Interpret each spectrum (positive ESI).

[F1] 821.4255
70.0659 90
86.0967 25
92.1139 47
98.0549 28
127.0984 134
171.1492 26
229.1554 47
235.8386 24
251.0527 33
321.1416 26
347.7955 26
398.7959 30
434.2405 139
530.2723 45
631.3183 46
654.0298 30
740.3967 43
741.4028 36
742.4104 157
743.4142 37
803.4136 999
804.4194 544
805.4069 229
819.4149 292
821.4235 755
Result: Small ions: 127.0984 C5H11N4+, 70.0659 C4H8N+. tR 599 s.

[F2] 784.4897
87.0447 198 C4H7O2+
89.0603 999 C4H9O2+ (*CCOCCO)
92.1128 70
117.0911 24
131.0702 36
133.0860 539 C6H13O3+ (*CCOCCOCCO)
134.0898 24
177.1121 111 C8H17O4+ (*CCOCCOCCOCCO)
316.9779 22
Result: [M+NH4]+ of C34H70O18, probably HO-PEG17-OH, OCCOCCOCCOCCOCCOCCOCCOCCOCCOCCOCCOCCOCCOCCOCCOCCOCCO. Confidence 0.87. tR 604 s.
Chance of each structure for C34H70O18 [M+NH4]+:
  HO-PEG17-OH, OCCOCCOCCOCCOCCOCCOCCOCCOCCOCCOCCOCCOCCOCCOCCOCCOCCO: 87%
  not listed: 13%

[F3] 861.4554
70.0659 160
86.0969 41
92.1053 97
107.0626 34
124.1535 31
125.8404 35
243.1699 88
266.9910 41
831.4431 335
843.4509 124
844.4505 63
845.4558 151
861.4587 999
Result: Neutral losses: H2O to 843.4509. Small ions: 86.0969 C5H12N+, 70.0659 C4H8N+. Possible markers: 70.0659 (proline immonium). tR 606 s.

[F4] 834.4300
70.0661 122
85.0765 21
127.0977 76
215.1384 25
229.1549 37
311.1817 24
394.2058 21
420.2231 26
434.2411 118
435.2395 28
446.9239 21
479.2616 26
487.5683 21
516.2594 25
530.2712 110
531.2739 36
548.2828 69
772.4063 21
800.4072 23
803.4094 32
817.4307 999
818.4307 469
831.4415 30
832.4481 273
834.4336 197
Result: Small ions: 127.0977 C5H11N4+, 70.0661 C4H8N+. tR 611 s.

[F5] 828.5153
70.0659 29
73.0655 21
87.0446 166 C4H7O2+
89.0602 999 C4H9O2+
90.0634 66
117.0913 20
127.0981 26
131.0707 60 C6H11O3+
133.0860 507 C6H13O3+
134.0896 20
175.0965 26
177.1122 91 C8H17O4+
434.2386 163 C20H36NO9+
465.6515 20
503.2604 77
530.2696 127
548.2806 80
748.3968 84
749.4055 67
814.4218 26
Result: Tentatively OCCOCCOCCOCCOCCOCCOCCOCCOCCOCCOCCOCCOCCOCCOCCOCCOCCOCCO (C36H74O19, [M+NH4]+). Class: Organooxygen compounds. Confidence 0.67. tR 611 s.
Chance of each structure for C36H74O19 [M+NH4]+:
  OCCOCCOCCOCCOCCOCCOCCOCCOCCOCCOCCOCCOCCOCCOCCOCCOCCOCCO: 67%
  not listed: 33%

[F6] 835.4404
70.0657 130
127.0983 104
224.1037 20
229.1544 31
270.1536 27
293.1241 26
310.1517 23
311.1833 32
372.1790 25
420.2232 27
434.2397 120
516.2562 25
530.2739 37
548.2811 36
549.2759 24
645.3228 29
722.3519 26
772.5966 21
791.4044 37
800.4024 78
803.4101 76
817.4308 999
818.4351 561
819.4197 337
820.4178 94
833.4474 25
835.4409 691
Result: Small ions: 127.0983 C5H11N4+, 70.0657 C4H8N+. tR 620 s.

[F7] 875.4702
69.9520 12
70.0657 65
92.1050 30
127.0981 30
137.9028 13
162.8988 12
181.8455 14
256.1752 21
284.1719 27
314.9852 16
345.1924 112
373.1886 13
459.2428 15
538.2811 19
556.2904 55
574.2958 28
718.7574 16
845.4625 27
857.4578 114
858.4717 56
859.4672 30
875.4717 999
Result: Neutral losses: CH2O to 845.4625. Small ions: 127.0981 C5H11N4+, 70.0657 C4H8N+. Possible markers: 70.0657 (proline immonium). tR 622 s.

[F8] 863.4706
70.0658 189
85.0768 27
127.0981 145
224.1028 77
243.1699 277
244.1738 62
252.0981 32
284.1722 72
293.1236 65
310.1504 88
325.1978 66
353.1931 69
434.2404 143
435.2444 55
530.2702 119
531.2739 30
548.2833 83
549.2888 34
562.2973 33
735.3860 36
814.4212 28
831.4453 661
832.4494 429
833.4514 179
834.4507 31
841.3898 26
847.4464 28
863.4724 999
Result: Small ions: 127.0981 C5H11N4+, 70.0658 C4H8N+. Possible markers: 70.0658 (proline immonium). tR 623 s.

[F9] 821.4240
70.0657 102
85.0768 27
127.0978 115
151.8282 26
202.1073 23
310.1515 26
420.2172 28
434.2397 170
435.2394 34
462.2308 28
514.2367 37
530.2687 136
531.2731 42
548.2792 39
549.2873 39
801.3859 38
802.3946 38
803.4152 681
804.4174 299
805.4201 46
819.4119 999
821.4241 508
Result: Neutral losses: H2O to 803.4152. Small ions: 127.0978 C5H11N4+, 70.0657 C4H8N+. tR 624 s.

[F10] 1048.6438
84.0009 39
84.9951 35
87.0447 194 C4H7O2+
89.0602 999 C4H9O2+
92.1052 179
97.9329 36
104.1147 39
131.0706 36
133.0861 659 C6H13O3+
177.1120 154 C8H17O4+
230.0965 39
426.9610 53
Result: Tentatively OCCOCCOCCOCCOCCOCCOCCOCCOCCOCCOCCOCCOCCOCCOCCOCCOCCOCCOCCOCCOCCOCCOCCO (C46H94O24, [M+NH4]+). Confidence 0.65. tR 627 s.
Chance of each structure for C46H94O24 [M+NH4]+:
  OCCOCCOCCOCCOCCOCCOCCOCCOCCOCCOCCOCCOCCOCCOCCOCCOCCOCCOCCOCCOCCOCCOCCO: 65%
  not listed: 35%

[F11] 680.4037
73.0291 999 C3H5O2+
86.0971 36
87.0447 36
89.0602 668 C4H9O2+
96.0979 25
111.0866 31
116.0957 28
133.0858 570 C6H13O3+
168.9608 30
177.1121 52 C8H17O4+
205.1071 38
239.8050 31
314.1275 37
351.2109 30
Result: Ion C29H62NO16+, likely [M+NH4]+ of C29H58O16; structure open. Class: Carboxylic acids and derivatives. Confidence 0.89. tR 628 s.
Chance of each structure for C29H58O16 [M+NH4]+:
  O=COCCOCCOCCOCCOCCOCCOCCOCCOCCOCCOCCOCCOCCOCCO (in silico): 18%
  O=C(O)CCOCCOCCOCCOCCOCCOCCOCCOCCOCCOCCOCCOCCOCCO: 7%
  COC(=O)COCCOCCOCCOCCOCCOCCOCCOCCOCCOCCOCCOCCOCCO: 4%
  not listed: 71%

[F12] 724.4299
70.0659 40
73.0291 999 C3H5O2+
86.0971 47
87.0444 73 C4H7O2+
89.0603 591 C4H9O2+
133.0858 388 C6H13O3+
193.9866 41
477.1743 44
496.5323 44
Result: Ion C31H66NO17+, likely [M+NH4]+ of C31H62O17; structure open. Confidence 0.81. tR 633 s.
Chance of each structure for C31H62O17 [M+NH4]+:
  O=C(O)CCOCCOCCOCCOCCOCCOCCOCCOCCOCCOCCOCCOCCOCCOCCO: 15%
  O=COCCOCCOCCOCCOCCOCCOCCOCCOCCOCCOCCOCCOCCOCCOCCO (in silico): 10%
  COC(=O)COCCOCCOCCOCCOCCOCCOCCOCCOCCOCCOCCOCCOCCOCCO: 8%
  not listed: 67%

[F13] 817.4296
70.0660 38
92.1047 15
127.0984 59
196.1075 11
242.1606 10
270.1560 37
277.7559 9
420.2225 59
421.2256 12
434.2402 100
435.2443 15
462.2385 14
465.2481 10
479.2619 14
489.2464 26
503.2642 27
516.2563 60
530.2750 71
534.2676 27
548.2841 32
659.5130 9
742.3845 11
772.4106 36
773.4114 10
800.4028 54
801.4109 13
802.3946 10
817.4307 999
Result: Neutral losses: CH3NO to 772.4106. Small ions: 127.0984 C5H11N4+, 70.0660 C4H8N+. Possible markers: 70.0660 (proline immonium). tR 634 s.

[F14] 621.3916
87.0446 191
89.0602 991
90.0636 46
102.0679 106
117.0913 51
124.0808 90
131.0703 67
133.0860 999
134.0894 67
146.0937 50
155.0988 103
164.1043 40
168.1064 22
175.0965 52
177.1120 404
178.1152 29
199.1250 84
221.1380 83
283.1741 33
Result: Small ions: 117.0913 C6H13O2+, 89.0602 C4H9O2+, 87.0446 C4H7O2+. Possible markers: 89.0602 (polyethylene glycol unit). tR 634 s.

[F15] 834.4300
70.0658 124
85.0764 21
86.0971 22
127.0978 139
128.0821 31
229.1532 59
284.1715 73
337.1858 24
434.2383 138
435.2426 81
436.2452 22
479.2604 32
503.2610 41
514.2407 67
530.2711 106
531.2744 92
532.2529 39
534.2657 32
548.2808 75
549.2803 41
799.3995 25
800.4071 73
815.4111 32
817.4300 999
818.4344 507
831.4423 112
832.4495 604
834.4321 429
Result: Small ions: 127.0978 C5H11N4+, 70.0658 C4H8N+. tR 635 s.

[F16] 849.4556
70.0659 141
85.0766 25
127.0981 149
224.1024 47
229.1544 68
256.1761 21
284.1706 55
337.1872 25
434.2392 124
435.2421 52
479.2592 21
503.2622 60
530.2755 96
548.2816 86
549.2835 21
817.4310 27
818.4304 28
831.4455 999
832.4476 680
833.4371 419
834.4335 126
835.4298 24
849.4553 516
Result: Small ions: 127.0981 C5H11N4+, 70.0659 C4H8N+. tR 635 s.

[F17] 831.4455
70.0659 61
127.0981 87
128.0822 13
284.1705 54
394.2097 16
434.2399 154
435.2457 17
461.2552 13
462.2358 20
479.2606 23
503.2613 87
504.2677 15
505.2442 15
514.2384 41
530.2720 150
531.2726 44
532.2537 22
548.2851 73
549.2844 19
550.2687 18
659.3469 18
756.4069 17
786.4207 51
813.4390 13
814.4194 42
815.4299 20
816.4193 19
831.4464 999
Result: Small ions: 128.0822 C5H10N3O+, 127.0981 C5H11N4+, 70.0659 C4H8N+. Possible markers: 70.0659 (proline immonium). tR 636 s.

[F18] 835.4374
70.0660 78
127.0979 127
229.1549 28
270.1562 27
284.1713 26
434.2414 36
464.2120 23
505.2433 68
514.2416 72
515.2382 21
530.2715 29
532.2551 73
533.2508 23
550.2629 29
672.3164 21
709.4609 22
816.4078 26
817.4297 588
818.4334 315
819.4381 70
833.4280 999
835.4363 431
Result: Neutral losses: H2O to 817.4297. Small ions: 127.0979 C5H11N4+, 70.0660 C4H8N+. tR 642 s.

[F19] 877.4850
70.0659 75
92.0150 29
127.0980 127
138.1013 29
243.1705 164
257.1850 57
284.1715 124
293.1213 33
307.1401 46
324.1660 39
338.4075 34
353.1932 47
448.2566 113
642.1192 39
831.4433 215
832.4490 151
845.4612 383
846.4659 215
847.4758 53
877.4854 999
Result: Neutral losses: CH2O to 847.4758, CH4O to 845.4612. Small ions: 127.0980 C5H11N4+, 70.0659 C4H8N+. Possible markers: 70.0659 (proline immonium). tR 652 s.

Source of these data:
Source: Theonella swinhoei
Instrument: Q Exactive
Preparation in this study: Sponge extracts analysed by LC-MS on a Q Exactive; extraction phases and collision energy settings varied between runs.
Sample: material: sponge tissue
Dataset: Theonella swinhoei (white chemotype)
Repository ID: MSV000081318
